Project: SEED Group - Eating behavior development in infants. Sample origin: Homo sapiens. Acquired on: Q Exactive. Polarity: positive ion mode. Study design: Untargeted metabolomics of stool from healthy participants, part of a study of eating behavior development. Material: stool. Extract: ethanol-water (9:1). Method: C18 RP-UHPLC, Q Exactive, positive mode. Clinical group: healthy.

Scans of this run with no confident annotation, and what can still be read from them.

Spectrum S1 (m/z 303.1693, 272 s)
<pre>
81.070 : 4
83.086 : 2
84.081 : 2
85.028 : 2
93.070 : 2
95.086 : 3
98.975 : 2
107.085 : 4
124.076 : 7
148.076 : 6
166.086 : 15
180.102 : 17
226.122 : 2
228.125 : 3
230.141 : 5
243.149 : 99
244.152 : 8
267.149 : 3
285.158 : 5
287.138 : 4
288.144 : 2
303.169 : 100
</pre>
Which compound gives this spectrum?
Tentatively CCC1=C(C)C(=O)NC1=Cc1[nH]c(C)c(CCC(=O)O)c1C or a related isomer (C17H22N2O3, [M+H]+). Class: Tetrapyrroles and derivatives. Estimated probability 0.51.
Peak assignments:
- m/z 124.076 C7H10NO+
- m/z 148.076 C9H10NO+
- m/z 166.086 C9H12NO2+
- m/z 180.102 C10H14NO2+
- m/z 243.149 C15H19N2O+ (C2H4O2 lost)
- m/z 285.158 C17H21N2O2+ (H2O lost)
- m/z 303.169 precursor
Structure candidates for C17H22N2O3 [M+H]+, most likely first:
- CCC1=C(C)C(=O)NC1=Cc1[nH]c(C)c(CCC(=O)O)c1C, p=15%
- CCC1=C(CC)C(=Cc2[nH]cc(CCC(=O)O)c2C)NC1=O, p=5%
- CCC1=C(C)C(=O)NC1=Cc1cc(C)c(CCCC(=O)O)[nH]1, p=4%
- none of these, p=76%

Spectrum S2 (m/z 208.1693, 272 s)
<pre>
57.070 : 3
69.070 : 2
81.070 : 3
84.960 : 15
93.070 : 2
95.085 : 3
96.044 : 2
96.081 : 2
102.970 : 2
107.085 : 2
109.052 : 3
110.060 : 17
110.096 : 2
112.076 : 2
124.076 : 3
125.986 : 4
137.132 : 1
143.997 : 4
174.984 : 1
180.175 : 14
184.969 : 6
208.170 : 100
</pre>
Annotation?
C13H22NO+; most likely C13H21NO as [M+H]+. No structure assigned. Estimated probability 0.72.
Peak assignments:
- m/z 57.070 C4H9+
- m/z 69.070 C5H9+
- m/z 81.070 C6H9+
- m/z 93.070 C7H9+
- m/z 95.085 C7H11+
- m/z 96.044 C5H6NO+
- m/z 96.081 C6H10N+
- m/z 107.085 C8H11+
- m/z 109.052 C6H7NO+•
- m/z 110.060 C6H8NO+ (C7H14 lost)
- m/z 110.096 C7H12N+ (C6H10O lost)
- m/z 112.076 C6H10NO+ (C7H12 lost)
- m/z 124.076 C7H10NO+ (C6H12 lost)
- m/z 137.132 C10H17+ (C3H5NO lost)
- m/z 180.175 C12H22N+ (CO lost)
- m/z 208.170 precursor

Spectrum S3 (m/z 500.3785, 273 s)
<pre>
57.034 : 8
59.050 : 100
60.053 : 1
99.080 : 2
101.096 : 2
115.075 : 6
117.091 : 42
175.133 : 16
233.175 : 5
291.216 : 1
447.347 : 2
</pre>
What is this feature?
Likely PPG (8), CC(O)COC(C)COC(C)COC(C)COC(C)COC(C)COC(C)COC(C)CO (C24H50O9, [M+NH4]+). Class: Organooxygen compounds. Estimated probability 0.72.
Peak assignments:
- m/z 57.034 C3H5O+
- m/z 59.050 C3H7O+
- m/z 115.075 C6H11O2+
- m/z 117.091 C6H13O2+
- m/z 175.133 C9H19O3+
- m/z 233.175 C12H25O4+
Structure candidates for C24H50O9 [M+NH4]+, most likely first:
- PPG (8), CC(O)COC(C)COC(C)COC(C)COC(C)COC(C)COC(C)COC(C)CO, p=72%
- CC(O)COC(C)COC(C)COC(C)COCC(C)OCC(C)OCC(C)OCC(C)O, p=6%
- none of these, p=22%

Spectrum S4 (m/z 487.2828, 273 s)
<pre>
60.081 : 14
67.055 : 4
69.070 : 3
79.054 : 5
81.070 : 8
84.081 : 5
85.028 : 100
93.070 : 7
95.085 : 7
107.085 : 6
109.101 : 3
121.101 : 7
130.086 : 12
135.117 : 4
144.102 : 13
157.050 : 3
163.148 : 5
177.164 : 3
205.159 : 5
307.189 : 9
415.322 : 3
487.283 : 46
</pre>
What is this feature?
Small ions: 163.148 C12H19+, 107.085 C8H11+, 95.085 C7H11+, 93.070 C7H9+, 85.028 C4H5O2+, 81.070 C6H9+, 60.081 C3H10N+. Often a marker: 85.028 (the acylcarnitine marker); isomers are possible. Ranked ion formulas (unconfirmed): C24H43N2O6S+, score 0.20.

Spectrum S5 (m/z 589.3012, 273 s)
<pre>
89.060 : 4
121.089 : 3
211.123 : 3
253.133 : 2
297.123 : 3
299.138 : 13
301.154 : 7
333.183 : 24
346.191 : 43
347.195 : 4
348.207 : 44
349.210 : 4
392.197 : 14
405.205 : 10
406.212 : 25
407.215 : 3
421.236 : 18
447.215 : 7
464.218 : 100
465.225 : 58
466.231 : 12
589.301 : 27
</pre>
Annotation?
C33H41N4O6+; most likely C33H40N4O6 as [M+H]+. No structure assigned. Class: Tetrapyrroles and derivatives. Estimated probability 0.84.
Peak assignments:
- m/z 299.138 C17H19N2O3+
- m/z 301.154 C17H21N2O3+
- m/z 346.191 C22H24N3O+
- m/z 348.207 C22H26N3O+
- m/z 392.197 C23H26N3O3+
- m/z 405.205 C26H29O4+
- m/z 406.212 C24H28N3O3+
- m/z 447.215 C28H31O5+
- m/z 464.218 C26H30N3O5+
- m/z 465.225 C28H33O6+
- m/z 466.231 C26H32N3O5+
- m/z 589.301 precursor
Structure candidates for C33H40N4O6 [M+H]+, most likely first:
- CC=C1C(=CC2=NC(=Cc3[nH]c(CC4NC(=O)C(CC)=C4C)c(C)c3CCC(=O)O)C(CCC(=O)O)=C2C)NC(=O)C1C (in silico), p=10%
- none of these, p=90%

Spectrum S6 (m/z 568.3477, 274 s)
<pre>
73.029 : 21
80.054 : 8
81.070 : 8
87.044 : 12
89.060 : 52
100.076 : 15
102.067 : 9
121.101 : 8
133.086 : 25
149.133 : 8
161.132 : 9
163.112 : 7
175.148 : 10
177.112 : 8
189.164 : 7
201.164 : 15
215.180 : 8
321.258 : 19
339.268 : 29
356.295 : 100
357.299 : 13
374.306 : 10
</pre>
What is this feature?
C30H50NO9+; most likely C30H49NO9 as [M+H]+. No structure assigned. Class: Steroids and steroid derivatives. Estimated probability 0.77.
Peak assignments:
- m/z 73.029 C3H5O2+
- m/z 81.070 C6H9+
- m/z 87.044 C4H7O2+
- m/z 89.060 C4H9O2+
- m/z 100.076 C5H10NO+
- m/z 149.133 C11H17+
- m/z 161.132 C12H17+
- m/z 163.112 C11H15O+
- m/z 175.148 C13H19+
- m/z 177.112 C8H17O4+
- m/z 189.164 C14H21+
- m/z 201.164 C15H21+
- m/z 215.180 C16H23+
- m/z 339.268 C24H35O+
- m/z 356.295 C24H38NO+
- m/z 374.306 C24H40NO2+
Structure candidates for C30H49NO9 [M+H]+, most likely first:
- CC(CCC(N)=O)C1CCC2C3C(O)CC4CC(OC5OC(C(=O)O)C(O)C(O)C5O)CCC4(C)C3CCC12C (in silico), p=12%
- none of these, p=88%

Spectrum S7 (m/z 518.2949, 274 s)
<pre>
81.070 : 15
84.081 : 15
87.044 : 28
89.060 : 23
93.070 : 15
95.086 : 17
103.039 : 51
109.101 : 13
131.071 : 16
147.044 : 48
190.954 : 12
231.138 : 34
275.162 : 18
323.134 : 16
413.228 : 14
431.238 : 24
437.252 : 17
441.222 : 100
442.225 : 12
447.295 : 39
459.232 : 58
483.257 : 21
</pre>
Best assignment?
C25H44NO10+; most likely C25H40O10 as [M+NH4]+. No structure assigned. This scan alone may not settle the call. Estimated probability 0.83.
Peak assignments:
- m/z 81.070 C6H9+
- m/z 87.044 C4H7O2+
- m/z 89.060 C4H9O2+
- m/z 93.070 C7H9+
- m/z 95.086 C7H11+
- m/z 103.039 C4H7O3+
- m/z 109.101 C8H13+
- m/z 131.071 C6H11O3+
- m/z 147.044 C9H7O2+
- m/z 231.138 C15H19O2+
- m/z 323.134 C13H23O9+
- m/z 437.252 C24H37O7+ (CH7NO3 lost)
- m/z 447.295 C23H43O8+ (C2HNO2 lost)
- m/z 483.257 C25H39O9+ (H2O + NH3 lost)

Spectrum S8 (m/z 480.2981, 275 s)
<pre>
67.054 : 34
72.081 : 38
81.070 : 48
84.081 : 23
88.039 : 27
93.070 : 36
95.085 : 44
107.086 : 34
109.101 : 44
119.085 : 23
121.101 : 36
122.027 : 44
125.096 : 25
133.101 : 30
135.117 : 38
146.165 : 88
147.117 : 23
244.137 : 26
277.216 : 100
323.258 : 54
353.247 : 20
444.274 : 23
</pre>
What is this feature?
Small ions: 147.117 C11H15+, 146.165 C7H20N3+, 135.117 C10H15+, 119.085 C9H11+, 109.101 C8H13+, 107.086 C8H11+, 95.085 C7H11+, 93.070 C7H9+, 88.039 C3H6NO2+, 84.081 C5H10N+, 81.070 C6H9+, 72.081 C4H10N+, 67.054 C5H7+. Often a marker: 84.081 (lysine or pipecolate immonium); isomers are possible.

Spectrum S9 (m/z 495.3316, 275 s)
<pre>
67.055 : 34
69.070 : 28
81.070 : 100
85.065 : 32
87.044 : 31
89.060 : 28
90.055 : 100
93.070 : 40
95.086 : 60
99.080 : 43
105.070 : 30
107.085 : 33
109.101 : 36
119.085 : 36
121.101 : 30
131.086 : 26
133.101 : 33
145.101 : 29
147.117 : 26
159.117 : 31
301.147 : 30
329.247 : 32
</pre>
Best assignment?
Small ions: 159.117 C12H15+, 147.117 C11H15+, 145.101 C11H13+, 131.086 C10H11+, 119.085 C9H11+, 109.101 C8H13+, 107.085 C8H11+, 105.070 C8H9+, 95.086 C7H11+, 93.070 C7H9+, 90.055 C3H8NO2+, 89.060 C4H9O2+, 87.044 C4H7O2+, 81.070 C6H9+, 69.070 C5H9+, 67.055 C5H7+. Often a marker: 89.060 (polyethylene glycol unit); isomers are possible.

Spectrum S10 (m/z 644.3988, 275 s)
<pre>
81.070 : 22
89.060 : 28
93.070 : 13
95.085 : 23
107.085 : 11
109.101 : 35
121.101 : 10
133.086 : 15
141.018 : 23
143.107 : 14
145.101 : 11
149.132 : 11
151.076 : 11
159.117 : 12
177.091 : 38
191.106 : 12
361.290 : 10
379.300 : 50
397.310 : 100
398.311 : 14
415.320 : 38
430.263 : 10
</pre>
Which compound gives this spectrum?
C33H58NO11+; most likely C33H54O11 as [M+NH4]+. No structure assigned. Class: Steroids and steroid derivatives. Estimated probability 0.87.
Peak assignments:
- m/z 81.070 C6H9+
- m/z 89.060 C4H9O2+
- m/z 93.070 C7H9+
- m/z 95.085 C7H11+
- m/z 107.085 C8H11+
- m/z 109.101 C8H13+
- m/z 141.018 C6H5O4+
- m/z 143.107 C8H15O2+
- m/z 145.101 C11H13+
- m/z 149.132 C11H17+
- m/z 151.076 C9H11O2+
- m/z 159.117 C12H15+
- m/z 177.091 C11H13O2+
- m/z 191.106 C12H15O2+
- m/z 415.320 C27H43O3+
- m/z 430.263 C18H40NO10+

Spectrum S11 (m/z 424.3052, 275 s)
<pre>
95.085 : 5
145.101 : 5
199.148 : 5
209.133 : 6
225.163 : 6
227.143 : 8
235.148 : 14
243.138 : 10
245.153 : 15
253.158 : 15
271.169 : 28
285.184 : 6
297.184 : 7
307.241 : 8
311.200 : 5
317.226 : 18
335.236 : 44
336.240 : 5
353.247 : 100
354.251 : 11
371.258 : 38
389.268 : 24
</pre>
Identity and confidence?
Tentatively 7-Ketodeoxycholic acid, CC(CCC(=O)O)C1CCC2C3C(=O)CC4CC(O)CCC4(C)C3CC(O)C12C (C24H38O5, [M+NH4]+). Class: Steroids and steroid derivatives. Estimated probability 0.67.
Peak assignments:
- m/z 95.085 C7H11+
- m/z 145.101 C11H13+
- m/z 199.148 C15H19+
- m/z 209.133 C16H17+
- m/z 225.163 C17H21+
- m/z 227.143 C16H19O+
- m/z 307.241 C23H31+
- m/z 311.200 C21H27O2+
- m/z 335.236 C24H31O+ (H11NO4 lost)
- m/z 353.247 C24H33O2+ (H9NO3 lost)
- m/z 371.258 C24H35O3+ (2 H2O + NH3 lost)
- m/z 389.268 C24H37O4+ (H2O + NH3 lost)
Structure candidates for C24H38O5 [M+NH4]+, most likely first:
- 7-Ketodeoxycholic acid, CC(CCC(=O)O)C1CCC2C3C(=O)CC4CC(O)CCC4(C)C3CC(O)C12C, p=67%
- none of these, p=33%

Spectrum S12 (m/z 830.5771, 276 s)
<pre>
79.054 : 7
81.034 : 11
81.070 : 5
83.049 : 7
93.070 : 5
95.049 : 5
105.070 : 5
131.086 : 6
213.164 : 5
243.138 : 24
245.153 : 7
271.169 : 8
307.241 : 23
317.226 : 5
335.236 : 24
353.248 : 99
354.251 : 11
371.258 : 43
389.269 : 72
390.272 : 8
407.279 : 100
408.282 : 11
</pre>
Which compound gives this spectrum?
C48H80NO10+; most likely C24H38O5 as [2M+NH4]+. No structure assigned. This ion alone may not settle the call. Estimated probability 0.73.
Peak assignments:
- m/z 79.054 C6H7+
- m/z 81.034 C5H5O+
- m/z 81.070 C6H9+
- m/z 83.049 C5H7O+
- m/z 93.070 C7H9+
- m/z 95.049 C6H7O+
- m/z 105.070 C8H9+
- m/z 131.086 C10H11+
- m/z 213.164 C16H21+
- m/z 243.138 C16H19O2+
- m/z 245.153 C16H21O2+
- m/z 271.169 C18H23O2+
- m/z 307.241 C23H31+
- m/z 317.226 C24H29+
- m/z 335.236 C24H31O+
- m/z 353.248 C24H33O2+
- m/z 371.258 C24H35O3+
- m/z 389.269 C24H37O4+
- m/z 407.279 C24H39O5+

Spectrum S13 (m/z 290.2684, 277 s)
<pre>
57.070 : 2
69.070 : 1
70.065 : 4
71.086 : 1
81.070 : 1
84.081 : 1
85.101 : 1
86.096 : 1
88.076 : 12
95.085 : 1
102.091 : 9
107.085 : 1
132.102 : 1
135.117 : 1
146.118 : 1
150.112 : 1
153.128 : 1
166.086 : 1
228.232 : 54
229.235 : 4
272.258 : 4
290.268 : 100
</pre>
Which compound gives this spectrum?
Likely 2-[decyl-[2-(2-hydroxyethoxy)ethyl]amino]ethanol, CCCCCCCCCCN(CCO)CCOCCO or a close isomer (C16H35NO3, [M+H]+). Estimated probability 0.73.
Peak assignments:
- m/z 57.070 C4H9+
- m/z 70.065 C4H8N+
- m/z 88.076 C4H10NO+
- m/z 102.091 C5H12NO+
- m/z 228.232 C14H30NO+ (C2H6O2 lost)
- m/z 272.258 C16H34NO2+ (H2O lost)
- m/z 290.268 precursor
Structure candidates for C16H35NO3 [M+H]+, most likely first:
- 2-[decyl-[2-(2-hydroxyethoxy)ethyl]amino]ethanol, CCCCCCCCCCN(CCO)CCOCCO, p=73%
- none of these, p=27%

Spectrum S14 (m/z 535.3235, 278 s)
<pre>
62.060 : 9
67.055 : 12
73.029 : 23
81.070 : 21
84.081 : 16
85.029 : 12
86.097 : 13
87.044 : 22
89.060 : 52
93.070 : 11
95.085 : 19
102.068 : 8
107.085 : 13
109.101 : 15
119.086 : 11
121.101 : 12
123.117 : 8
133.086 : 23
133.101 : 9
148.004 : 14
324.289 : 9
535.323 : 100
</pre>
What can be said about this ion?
Small ions: 123.117 C9H15+, 119.086 C9H11+, 109.101 C8H13+, 107.085 C8H11+, 95.085 C7H11+, 93.070 C7H9+, 89.060 C4H9O2+, 87.044 C4H7O2+, 86.097 C5H12N+, 85.029 C4H5O2+, 84.081 C5H10N+, 81.070 C6H9+, 73.029 C3H5O2+, 67.055 C5H7+, 62.060 C2H8NO+. Often a marker: 89.060 (polyethylene glycol unit), 86.097 (leucine or isoleucine immonium), 84.081 (lysine or pipecolate immonium); isomers are possible. Ranked ion formulas (unconfirmed): C25H47N2O10+, score 0.23.

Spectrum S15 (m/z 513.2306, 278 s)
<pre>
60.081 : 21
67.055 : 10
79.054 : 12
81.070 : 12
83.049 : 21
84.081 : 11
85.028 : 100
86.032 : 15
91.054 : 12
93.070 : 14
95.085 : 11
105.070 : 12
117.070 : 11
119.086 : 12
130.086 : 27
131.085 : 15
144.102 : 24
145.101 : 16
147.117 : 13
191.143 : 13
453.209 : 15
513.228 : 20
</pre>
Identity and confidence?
Mass differences fit C2H4O2 to 453.209. Small ions: 147.117 C11H15+, 145.101 C11H13+, 131.085 C10H11+, 119.086 C9H11+, 117.070 C9H9+, 105.070 C8H9+, 95.085 C7H11+, 93.070 C7H9+, 91.054 C7H7+, 85.028 C4H5O2+, 84.081 C5H10N+, 81.070 C6H9+, 79.054 C6H7+, 67.055 C5H7+, 60.081 C3H10N+. Often a marker: 85.028 (the acylcarnitine marker); isomers are possible.

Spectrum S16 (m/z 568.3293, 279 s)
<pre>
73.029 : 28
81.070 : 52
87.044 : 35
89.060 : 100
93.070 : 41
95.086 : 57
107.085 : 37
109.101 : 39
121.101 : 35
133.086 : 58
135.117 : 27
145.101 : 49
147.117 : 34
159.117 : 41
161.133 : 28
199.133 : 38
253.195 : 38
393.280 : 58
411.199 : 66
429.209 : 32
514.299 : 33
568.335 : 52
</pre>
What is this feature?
Mass differences fit 3 H2O to 514.299. Small ions: 161.133 C12H17+, 159.117 C12H15+, 147.117 C11H15+, 145.101 C11H13+, 135.117 C10H15+, 109.101 C8H13+, 107.085 C8H11+, 95.086 C7H11+, 93.070 C7H9+, 89.060 C4H9O2+, 87.044 C4H7O2+, 81.070 C6H9+, 73.029 C3H5O2+. Often a marker: 89.060 (polyethylene glycol unit); isomers are possible.

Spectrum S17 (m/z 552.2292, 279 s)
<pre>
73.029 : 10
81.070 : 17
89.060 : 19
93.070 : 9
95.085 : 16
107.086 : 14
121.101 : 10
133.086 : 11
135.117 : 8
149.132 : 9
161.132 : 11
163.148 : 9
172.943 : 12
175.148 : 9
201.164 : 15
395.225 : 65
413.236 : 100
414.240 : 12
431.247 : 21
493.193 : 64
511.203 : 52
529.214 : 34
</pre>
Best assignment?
Small ions: 163.148 C12H19+, 161.132 C12H17+, 149.132 C11H17+, 135.117 C10H15+, 107.086 C8H11+, 95.085 C7H11+, 93.070 C7H9+, 89.060 C4H9O2+, 81.070 C6H9+, 73.029 C3H5O2+. Often a marker: 89.060 (polyethylene glycol unit); isomers are possible.

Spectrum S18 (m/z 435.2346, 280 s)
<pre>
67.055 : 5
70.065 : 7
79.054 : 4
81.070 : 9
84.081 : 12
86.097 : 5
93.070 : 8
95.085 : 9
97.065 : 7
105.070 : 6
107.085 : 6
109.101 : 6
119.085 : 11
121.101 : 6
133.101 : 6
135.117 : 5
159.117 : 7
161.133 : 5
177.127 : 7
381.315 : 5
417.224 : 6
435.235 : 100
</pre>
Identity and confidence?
Mass differences fit H2O to 417.224. Small ions: 161.133 C12H17+, 159.117 C12H15+, 135.117 C10H15+, 119.085 C9H11+, 109.101 C8H13+, 107.085 C8H11+, 105.070 C8H9+, 95.085 C7H11+, 93.070 C7H9+, 86.097 C5H12N+, 84.081 C5H10N+, 81.070 C6H9+, 79.054 C6H7+, 70.065 C4H8N+, 67.055 C5H7+. Often a marker: 86.097 (leucine or isoleucine immonium), 84.081 (lysine or pipecolate immonium), 70.065 (proline immonium); isomers are possible. Ranked ion formulas (unconfirmed): C19H35N2O9+, score 0.20.

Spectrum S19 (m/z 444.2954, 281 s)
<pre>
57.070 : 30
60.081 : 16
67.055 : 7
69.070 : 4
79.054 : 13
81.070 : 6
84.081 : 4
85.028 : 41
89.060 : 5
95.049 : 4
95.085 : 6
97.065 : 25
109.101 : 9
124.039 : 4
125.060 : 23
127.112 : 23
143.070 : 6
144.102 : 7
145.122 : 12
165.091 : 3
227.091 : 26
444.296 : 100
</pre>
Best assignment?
C23H42NO7+; most likely C23H41NO7 as [M+H]+. No structure assigned. Class: Fatty Acyls. Estimated probability 0.77.
Peak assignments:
- m/z 57.070 C4H9+
- m/z 60.081 C3H10N+
- m/z 67.055 C5H7+
- m/z 69.070 C5H9+
- m/z 79.054 C6H7+
- m/z 81.070 C6H9+
- m/z 84.081 C5H10N+
- m/z 85.028 C4H5O2+
- m/z 89.060 C4H9O2+
- m/z 95.049 C6H7O+
- m/z 95.085 C7H11+
- m/z 97.065 C6H9O+
- m/z 109.101 C8H13+
- m/z 124.039 C6H6NO2+
- m/z 125.060 C7H9O2+
- m/z 127.112 C8H15O+
- m/z 143.070 C7H11O3+
- m/z 144.102 C7H14NO2+
- m/z 145.122 C8H17O2+
- m/z 165.091 C10H13O2+
- m/z 227.091 C11H15O5+
- m/z 444.296 precursor

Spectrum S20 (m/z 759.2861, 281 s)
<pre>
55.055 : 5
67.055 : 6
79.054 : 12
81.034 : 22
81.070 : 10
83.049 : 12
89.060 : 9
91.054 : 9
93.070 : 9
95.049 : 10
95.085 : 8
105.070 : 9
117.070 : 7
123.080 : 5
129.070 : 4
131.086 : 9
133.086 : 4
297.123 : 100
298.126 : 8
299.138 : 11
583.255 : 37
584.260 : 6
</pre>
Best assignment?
Best ion formula, uncertain: C39H43N4O12+. Estimated probability 0.52.
Peak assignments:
- m/z 55.055 C4H7+
- m/z 67.055 C5H7+
- m/z 79.054 C6H7+
- m/z 81.034 C5H5O+
- m/z 81.070 C6H9+
- m/z 83.049 C5H7O+
- m/z 89.060 C4H9O2+
- m/z 91.054 C7H7+
- m/z 93.070 C7H9+
- m/z 95.049 C6H7O+
- m/z 95.085 C7H11+
- m/z 105.070 C8H9+
- m/z 117.070 C9H9+
- m/z 123.080 C8H11O+
- m/z 129.070 C10H9+
- m/z 131.086 C10H11+
- m/z 297.123 C17H17N2O3+
- m/z 299.138 C17H19N2O3+
- m/z 583.255 C33H35N4O6+

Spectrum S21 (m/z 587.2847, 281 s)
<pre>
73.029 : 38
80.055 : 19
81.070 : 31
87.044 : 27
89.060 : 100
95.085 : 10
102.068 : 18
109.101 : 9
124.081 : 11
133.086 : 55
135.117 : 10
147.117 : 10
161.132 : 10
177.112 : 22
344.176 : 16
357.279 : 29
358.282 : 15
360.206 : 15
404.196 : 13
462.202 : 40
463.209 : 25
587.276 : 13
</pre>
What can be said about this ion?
C33H39N4O6+; most likely C33H38N4O6 as [M+H]+. No structure assigned. Class: Tetrapyrroles and derivatives. This scan alone may not settle the call. Estimated probability 0.85.
Peak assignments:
- m/z 73.029 C3H5O2+
- m/z 81.070 C6H9+
- m/z 87.044 C4H7O2+
- m/z 95.085 C7H11+
- m/z 109.101 C8H13+
- m/z 135.117 C10H15+
- m/z 147.117 C11H15+
- m/z 161.132 C12H17+
- m/z 344.176 C22H22N3O+
- m/z 360.206 C23H26N3O+
- m/z 404.196 C24H26N3O3+
- m/z 462.202 C26H28N3O5+
- m/z 463.209 C28H31O6+
Structure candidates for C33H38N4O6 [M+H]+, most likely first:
- C=CC1=C(C)C(=O)NC1=CC1=NC(=Cc2[nH]c(CC3NC(=O)C(CC)=C3C)c(C)c2CCC(=O)O)C(CCC(=O)O)=C1C (in silico), p=10%
- none of these, p=90%

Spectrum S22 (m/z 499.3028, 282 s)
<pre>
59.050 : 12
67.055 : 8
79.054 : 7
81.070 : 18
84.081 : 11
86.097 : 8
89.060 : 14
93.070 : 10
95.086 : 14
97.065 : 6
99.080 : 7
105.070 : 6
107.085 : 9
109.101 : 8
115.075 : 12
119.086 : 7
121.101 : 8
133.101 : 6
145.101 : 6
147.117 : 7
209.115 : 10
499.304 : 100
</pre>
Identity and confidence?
Small ions: 147.117 C11H15+, 145.101 C11H13+, 119.086 C9H11+, 109.101 C8H13+, 107.085 C8H11+, 105.070 C8H9+, 95.086 C7H11+, 93.070 C7H9+, 89.060 C4H9O2+, 86.097 C5H12N+, 84.081 C5H10N+, 81.070 C6H9+, 79.054 C6H7+, 67.055 C5H7+, 59.050 C3H7O+. Often a marker: 89.060 (polyethylene glycol unit), 86.097 (leucine or isoleucine immonium), 84.081 (lysine or pipecolate immonium); isomers are possible.
